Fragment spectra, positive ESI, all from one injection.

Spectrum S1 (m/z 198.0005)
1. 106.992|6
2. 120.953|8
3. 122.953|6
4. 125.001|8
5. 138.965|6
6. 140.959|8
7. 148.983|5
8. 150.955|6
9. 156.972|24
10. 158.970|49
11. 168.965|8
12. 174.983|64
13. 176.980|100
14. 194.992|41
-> Likely inorganic or metal-containing ion. Estimated probability 0.80. It comes off at 284 s.

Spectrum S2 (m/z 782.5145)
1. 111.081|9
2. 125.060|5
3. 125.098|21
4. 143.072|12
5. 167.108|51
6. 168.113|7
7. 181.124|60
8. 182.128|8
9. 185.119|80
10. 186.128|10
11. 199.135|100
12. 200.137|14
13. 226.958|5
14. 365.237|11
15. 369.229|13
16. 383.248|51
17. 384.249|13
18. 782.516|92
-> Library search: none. Formula: undetermined. It comes off at 548 s.

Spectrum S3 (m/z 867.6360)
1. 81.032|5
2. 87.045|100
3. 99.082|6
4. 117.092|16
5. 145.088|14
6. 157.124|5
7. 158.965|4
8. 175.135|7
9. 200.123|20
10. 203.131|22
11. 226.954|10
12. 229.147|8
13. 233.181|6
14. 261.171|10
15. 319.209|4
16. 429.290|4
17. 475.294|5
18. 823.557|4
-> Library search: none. Formula: undetermined. It comes off at 633 s.

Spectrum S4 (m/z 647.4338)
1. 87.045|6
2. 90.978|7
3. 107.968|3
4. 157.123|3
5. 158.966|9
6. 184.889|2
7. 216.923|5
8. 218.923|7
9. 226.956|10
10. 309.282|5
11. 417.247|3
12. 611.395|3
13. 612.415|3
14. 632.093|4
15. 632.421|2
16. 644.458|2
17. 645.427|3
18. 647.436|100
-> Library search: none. Formula: undetermined. It comes off at 671 s.

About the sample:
Mass spectrometer: maXis
Sample: method: C18 reversed-phase UHPLC, positive mode, maXis Impact; run type: blank
Study: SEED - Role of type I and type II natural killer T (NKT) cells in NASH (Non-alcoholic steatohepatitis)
